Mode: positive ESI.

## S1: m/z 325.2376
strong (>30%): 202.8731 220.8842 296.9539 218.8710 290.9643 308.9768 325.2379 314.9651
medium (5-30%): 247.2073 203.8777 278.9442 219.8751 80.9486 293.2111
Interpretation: Best ion formula, uncertain: C19H33O4+. This spectrum alone may not be enough to confirm it. Much of the strong signal is not assigned to this ion. The spectrum may be mixed. tR 847 s. Energy setting: 32.

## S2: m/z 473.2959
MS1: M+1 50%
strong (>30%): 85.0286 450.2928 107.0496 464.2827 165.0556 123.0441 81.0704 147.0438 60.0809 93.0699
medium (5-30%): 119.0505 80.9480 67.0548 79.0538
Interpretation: Small ions: 123.0441 C7H7O2+, 107.0496 C7H7O+, 93.0699 C7H9+, 85.0286 C4H5O2+, 81.0704 C6H9+, 79.0538 C6H7+, 67.0548 C5H7+, 60.0809 C3H10N+. Commonly read as 85.0286 (the acylcarnitine marker), though other structures fit. No confident formula. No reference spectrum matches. tR 853 s. Energy setting: 32.

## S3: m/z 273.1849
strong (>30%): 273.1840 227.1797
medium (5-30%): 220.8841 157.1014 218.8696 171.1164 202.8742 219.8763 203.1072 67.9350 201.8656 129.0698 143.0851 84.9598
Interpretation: Best ion formula, uncertain: C18H25O2+. This spectrum alone may not be enough to confirm it. The spectrum may be mixed. tR 842 s. Energy setting: 32.

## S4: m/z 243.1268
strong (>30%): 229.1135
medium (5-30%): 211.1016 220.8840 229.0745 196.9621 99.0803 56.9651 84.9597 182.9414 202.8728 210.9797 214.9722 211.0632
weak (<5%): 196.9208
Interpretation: Small ions: 99.0803 C6H11O+. No confident formula. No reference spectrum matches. The spectrum may be mixed. tR 842 s. Energy setting: 32.

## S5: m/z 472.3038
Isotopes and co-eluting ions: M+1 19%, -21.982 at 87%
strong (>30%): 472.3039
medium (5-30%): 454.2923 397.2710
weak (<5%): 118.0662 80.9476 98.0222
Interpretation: [M+Na]+ of C26H43NO5; best candidate, uncertain: glycodeoxycholic acid, CC(CCC(=O)NCC(=O)O)C1CCC2C3CCC4CC(O)CCC4(C)C3CC(O)C12C. Class: Steroids and steroid derivatives. Estimated probability 0.51. tR 859 s. Energy setting: 32.
Peak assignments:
472.3039: C26H43NNaO5+ (precursor)
454.2923: C26H41NNaO4+ loss of H2O
397.2710: C24H38NaO3+ loss of C2H5NO2
118.0662: C8H8N+
98.0222: C2H5NNaO2+
Chance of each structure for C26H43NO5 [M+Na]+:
51% glycodeoxycholic acid, CC(CCC(=O)NCC(=O)O)C1CCC2C3CCC4CC(O)CCC4(C)C3CC(O)C12C
5% CC(CCC(=O)NCC(=O)O)C1CCC2C3C(O)CC4CCCCC4(C)C3CC(O)C12C (in silico)
4% Glycohyodeoxycholic acid, CC(CCC(=O)NCC(=O)O)C1CCC2C3CC(O)C4CC(O)CCC4(C)C3CCC12C
40% something else

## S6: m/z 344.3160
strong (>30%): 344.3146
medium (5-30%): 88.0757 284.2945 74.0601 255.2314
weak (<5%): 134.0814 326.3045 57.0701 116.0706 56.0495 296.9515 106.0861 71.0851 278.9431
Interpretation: Likely formula C20H41NO3 ([M+H]+, ion C20H42NO3+). Estimated probability 0.90. The spectrum may be mixed. tR 852 s. Energy setting: 32.
Peak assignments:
344.3146: C20H42NO3+ (precursor)
284.2945: C18H38NO+ loss of C2H4O2
255.2314: C16H31O2+ loss of C4H11NO
134.0814: C5H12NO3+
116.0706: C5H10NO2+
106.0861: C4H12NO2+
88.0757: C4H10NO+
74.0601: C3H8NO+
71.0851: C5H11+
57.0701: C4H9+
56.0495: C3H6N+

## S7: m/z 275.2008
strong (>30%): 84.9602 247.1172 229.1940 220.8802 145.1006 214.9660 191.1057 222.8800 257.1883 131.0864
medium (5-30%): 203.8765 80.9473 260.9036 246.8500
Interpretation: Best ion formula, uncertain: C18H27O2+. The spectrum may be mixed. tR 847 s. Energy setting: 32.

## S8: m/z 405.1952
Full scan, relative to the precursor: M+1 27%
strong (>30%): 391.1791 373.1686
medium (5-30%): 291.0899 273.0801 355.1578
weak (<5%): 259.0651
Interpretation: Neutral losses: CH4O to 373.1686. Formula candidates: C19H33O7S+ 0.22. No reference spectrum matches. tR 853 s. Energy setting: 32.

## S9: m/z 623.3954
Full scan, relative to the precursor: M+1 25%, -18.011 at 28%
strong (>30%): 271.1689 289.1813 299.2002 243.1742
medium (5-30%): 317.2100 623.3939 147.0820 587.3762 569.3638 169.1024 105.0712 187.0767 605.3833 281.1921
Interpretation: Neutral losses: 2 H2O to 587.3762, 3 H2O to 569.3638. No confident formula. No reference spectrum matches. tR 847 s. Energy setting: 32.

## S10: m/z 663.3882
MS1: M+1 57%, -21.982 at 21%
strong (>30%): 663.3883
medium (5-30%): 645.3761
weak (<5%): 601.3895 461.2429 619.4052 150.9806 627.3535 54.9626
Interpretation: Best ion formula, uncertain: C38H56NaO8+. Estimated probability 0.54. tR 858 s. Energy setting: 32.
Peak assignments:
663.3883: C38H56NaO8+ (precursor)
645.3761: C38H54NaO7+ loss of H2O
Chance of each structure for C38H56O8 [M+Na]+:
12% CC(C)C(C)C1OC1C(C)(O)C1CCC2(O)C3=CC(=O)C4CC(O)C(O)CC4(C)C3CCC12CCc1cc(O)cc(CCCO)c1
88% something else

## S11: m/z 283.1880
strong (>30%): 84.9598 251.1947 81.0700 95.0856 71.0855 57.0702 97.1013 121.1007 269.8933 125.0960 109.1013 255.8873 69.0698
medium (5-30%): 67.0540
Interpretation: Small ions: 97.1013 C7H13+, 81.0700 C6H9+, 71.0855 C5H11+, 69.0698 C5H9+, 67.0540 C5H7+, 57.0702 C4H9+. No confident formula. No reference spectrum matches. The spectrum may be mixed. tR 853 s. Energy setting: 32.

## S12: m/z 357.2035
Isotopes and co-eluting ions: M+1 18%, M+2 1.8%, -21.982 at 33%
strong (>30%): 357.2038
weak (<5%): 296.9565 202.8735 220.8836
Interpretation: The ion is C20H30NaO4+. This ion alone may not settle the call. tR 846 s. Energy setting: 32.

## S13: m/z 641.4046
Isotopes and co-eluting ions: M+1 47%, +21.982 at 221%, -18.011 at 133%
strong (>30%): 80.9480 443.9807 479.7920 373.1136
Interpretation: Best ion formula, uncertain: C38H57O8+. This ion alone may not settle the call. Much of the strong signal is not assigned to this ion. tR 850 s. Energy setting: 32.

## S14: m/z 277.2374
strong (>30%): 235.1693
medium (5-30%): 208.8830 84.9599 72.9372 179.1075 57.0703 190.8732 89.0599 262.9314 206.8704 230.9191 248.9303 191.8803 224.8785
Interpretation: Small ions: 89.0599 C4H9O2+, 57.0703 C4H9+. No confident formula. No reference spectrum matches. The spectrum may be mixed. tR 860 s. Energy setting: 32.

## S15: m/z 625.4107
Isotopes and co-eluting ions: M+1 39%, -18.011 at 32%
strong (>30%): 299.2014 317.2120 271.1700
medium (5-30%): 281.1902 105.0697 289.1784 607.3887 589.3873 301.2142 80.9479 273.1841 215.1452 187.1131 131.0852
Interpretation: Small ions: 131.0852 C10H11+, 105.0697 C8H9+. No confident formula. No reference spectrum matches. tR 852 s. Energy setting: 32.

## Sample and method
Source: Homo sapiens
MS platform: Thermo Q Exactive HF-X Orbitrap
Birth outcome: Live birth
Material: seminal plasma
Clinical group: low semen quality
Sample: seminal quality: LSQ; chromatography: Reversed phase; Acquity UPLC HSS T3 C18 (100 x 2.1mm, 1.8um)
Dataset: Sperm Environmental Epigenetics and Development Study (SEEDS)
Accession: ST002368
